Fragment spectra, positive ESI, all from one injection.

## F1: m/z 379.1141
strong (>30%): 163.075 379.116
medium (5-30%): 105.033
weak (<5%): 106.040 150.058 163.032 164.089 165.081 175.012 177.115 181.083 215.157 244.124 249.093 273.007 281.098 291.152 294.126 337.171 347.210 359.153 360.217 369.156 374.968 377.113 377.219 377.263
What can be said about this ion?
Tentative composition C20H20NaO6+. A better scan would help confirm this. Confidence 0.70. Observed at 6.0 min.
Peak formulas, by exact mass: 163.075 C10H11O2+; 379.116 C20H20NaO6+ precursor

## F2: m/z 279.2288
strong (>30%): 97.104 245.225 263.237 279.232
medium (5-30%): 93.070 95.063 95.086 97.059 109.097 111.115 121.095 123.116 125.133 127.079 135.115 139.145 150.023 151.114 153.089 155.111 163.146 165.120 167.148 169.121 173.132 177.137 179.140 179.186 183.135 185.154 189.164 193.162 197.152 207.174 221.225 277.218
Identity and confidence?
The ion is C18H31O2+. A better scan would help confirm this. Observed at 6.0 min.

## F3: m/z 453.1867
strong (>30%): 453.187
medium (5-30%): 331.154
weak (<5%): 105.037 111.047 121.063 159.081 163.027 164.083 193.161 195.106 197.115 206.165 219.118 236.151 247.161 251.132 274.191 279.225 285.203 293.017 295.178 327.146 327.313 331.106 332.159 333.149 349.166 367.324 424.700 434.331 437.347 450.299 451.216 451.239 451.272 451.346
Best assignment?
Tentative composition C24H30NaO7+. Confidence 0.60. Observed at 6.1 min.
Peak formulas, by exact mass: 159.081 C11H11O+; 219.118 C17H15+; 327.146 C16H23O7+; 453.187 C24H30NaO7+ precursor

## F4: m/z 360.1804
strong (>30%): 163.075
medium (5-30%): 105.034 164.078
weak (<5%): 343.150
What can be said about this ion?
Tentatively Di(propylene glycol) dibenzoate, CC(COCC(C)OC(=O)c1ccccc1)OC(=O)c1ccccc1 (C20H22O5, [M+NH4]+). Confidence 0.63. Observed at 6.1 min.
Peak formulas, by exact mass: 105.034 C7H5O+; 163.075 C10H11O2+
Chance of each structure for C20H22O5 [M+NH4]+: Di(propylene glycol) dibenzoate, CC(COCC(C)OC(=O)c1ccccc1)OC(=O)c1ccccc1 (63%); 2-(2-benzoyloxypropoxy)propyl benzoate, CC(COC(=O)c1ccccc1)OCC(C)OC(=O)c1ccccc1 (14%); 2-(1-benzoyloxypropan-2-yloxy)propyl benzoate, CC(COC(=O)c1ccccc1)OC(C)COC(=O)c1ccccc1 (6%); 3-(3-benzoyloxypropoxy)propyl benzoate, O=C(OCCCOCCCOC(=O)c1ccccc1)c1ccccc1 (4%); none of these (13%)

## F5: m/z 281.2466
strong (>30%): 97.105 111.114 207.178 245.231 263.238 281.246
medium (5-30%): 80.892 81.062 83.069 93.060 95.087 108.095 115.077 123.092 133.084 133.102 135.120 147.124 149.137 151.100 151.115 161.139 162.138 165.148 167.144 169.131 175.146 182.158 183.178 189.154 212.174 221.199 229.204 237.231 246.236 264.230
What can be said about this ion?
The ion is C18H33O2+. Some main peaks are unassigned, so the spectrum may be mixed. Observed at 6.1 min.

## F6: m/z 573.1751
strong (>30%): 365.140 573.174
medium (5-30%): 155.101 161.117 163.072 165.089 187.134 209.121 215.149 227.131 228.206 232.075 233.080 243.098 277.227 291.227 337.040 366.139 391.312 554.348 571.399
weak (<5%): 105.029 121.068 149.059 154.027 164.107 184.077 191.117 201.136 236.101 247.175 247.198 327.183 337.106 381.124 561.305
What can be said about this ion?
C30H30NaO10+; most likely C30H30O10 as [M+Na]+. No structure assigned. A better scan would help confirm this. Confidence 0.70. Observed at 6.1 min.
Peak formulas, by exact mass: 161.117 C8H17O3+; 163.072 C8H12NaO2+; 165.089 C8H14NaO2+; 187.134 C10H19O3+; 243.098 C13H16NaO3+; 573.174 C30H30NaO10+ precursor
Chance of each structure for C30H30O10 [M+Na]+: O=C(OCCOCCOC(=O)c1ccccc1C(=O)OCCOCCOC(=O)c1ccccc1)c1ccccc1 (in silico) (13%); none of these (87%)

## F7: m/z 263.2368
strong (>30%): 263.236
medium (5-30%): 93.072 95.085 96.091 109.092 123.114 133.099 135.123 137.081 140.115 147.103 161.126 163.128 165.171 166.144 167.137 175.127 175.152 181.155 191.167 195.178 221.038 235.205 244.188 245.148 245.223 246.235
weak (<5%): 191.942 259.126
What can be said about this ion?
Tentative composition C18H31O+. Observed at 6.2 min.

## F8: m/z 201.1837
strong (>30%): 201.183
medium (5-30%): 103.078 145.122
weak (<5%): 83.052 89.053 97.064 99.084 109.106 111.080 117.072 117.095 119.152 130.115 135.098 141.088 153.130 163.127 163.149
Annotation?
Tentative composition C12H25O2+. Observed at 6.2 min.

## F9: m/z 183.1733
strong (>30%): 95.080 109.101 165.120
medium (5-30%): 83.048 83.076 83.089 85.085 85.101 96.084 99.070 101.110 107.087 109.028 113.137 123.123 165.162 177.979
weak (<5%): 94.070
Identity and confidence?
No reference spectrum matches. No formula scored well. Mass differences fit H2O to 165.162. Low-mass fragments fit 85.101 C6H13+. Observed at 6.3 min.

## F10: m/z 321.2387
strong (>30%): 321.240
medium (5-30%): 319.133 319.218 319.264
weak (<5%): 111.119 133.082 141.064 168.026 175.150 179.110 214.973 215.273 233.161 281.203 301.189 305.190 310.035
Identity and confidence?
Tentative composition C20H33O3+. A better scan would help confirm this. Observed at 6.3 min.

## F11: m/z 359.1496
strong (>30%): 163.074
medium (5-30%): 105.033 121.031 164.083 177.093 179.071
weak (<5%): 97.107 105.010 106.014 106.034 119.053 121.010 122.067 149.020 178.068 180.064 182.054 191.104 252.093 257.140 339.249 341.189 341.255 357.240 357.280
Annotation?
C20H23O6+; most likely C20H22O6 as [M+H]+. No structure assigned. Class: Benzene and substituted derivatives. A better scan would help confirm this. Confidence 0.89. Observed at 6.3 min.
Peak formulas, by exact mass: 105.033 C7H5O+; 163.074 C10H11O2+; 179.071 C10H11O3+

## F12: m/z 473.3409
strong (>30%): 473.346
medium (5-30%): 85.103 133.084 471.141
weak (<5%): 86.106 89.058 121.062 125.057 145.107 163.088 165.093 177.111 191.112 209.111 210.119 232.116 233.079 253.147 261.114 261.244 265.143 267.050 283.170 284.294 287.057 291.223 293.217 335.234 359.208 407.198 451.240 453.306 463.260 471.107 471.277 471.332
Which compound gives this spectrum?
Tentative composition C26H49O7+. A better scan would help confirm this. Observed at 6.3 min.

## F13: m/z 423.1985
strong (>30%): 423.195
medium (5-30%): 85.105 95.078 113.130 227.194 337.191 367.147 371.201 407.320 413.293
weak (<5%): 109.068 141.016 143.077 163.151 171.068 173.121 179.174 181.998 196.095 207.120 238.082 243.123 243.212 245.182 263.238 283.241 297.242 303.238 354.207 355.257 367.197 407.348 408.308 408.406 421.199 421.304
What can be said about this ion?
The ion is C20H32NaO8+. This ion alone may not settle the call. Observed at 6.3 min.

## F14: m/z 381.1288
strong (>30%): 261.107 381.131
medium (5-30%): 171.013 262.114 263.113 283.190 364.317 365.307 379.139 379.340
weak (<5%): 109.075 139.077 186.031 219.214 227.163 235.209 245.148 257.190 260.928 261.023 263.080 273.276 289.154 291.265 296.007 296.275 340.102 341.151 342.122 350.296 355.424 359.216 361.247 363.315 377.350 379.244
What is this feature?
Tentative composition C20H22NaO6+. A better scan would help confirm this. Confidence 0.83. Observed at 6.3 min.
Peak formulas, by exact mass: 261.107 C13H18NaO4+; 381.131 C20H22NaO6+ precursor

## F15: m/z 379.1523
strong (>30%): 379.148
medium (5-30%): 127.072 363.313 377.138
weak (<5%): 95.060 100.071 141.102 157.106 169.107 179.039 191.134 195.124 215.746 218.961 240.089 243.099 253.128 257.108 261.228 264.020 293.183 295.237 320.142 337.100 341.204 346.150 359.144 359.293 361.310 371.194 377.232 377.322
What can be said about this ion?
Tentative composition C21H24NaO5+. This ion alone may not settle the call. Observed at 6.4 min.

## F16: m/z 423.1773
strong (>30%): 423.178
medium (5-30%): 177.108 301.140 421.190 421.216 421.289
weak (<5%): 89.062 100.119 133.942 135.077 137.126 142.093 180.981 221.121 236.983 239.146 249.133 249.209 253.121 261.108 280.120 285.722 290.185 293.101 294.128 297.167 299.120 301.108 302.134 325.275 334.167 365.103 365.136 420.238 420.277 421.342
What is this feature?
Tentative composition C23H28NaO6+. A better scan would help confirm this. Observed at 6.4 min.

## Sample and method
Species: Homo sapiens
Acquired on: maXis
Material: skin swab
Extract: 80% methanol
Method: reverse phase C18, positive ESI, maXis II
Treatment: decomposition of donor body outdoors
Clinical group: deceased
Data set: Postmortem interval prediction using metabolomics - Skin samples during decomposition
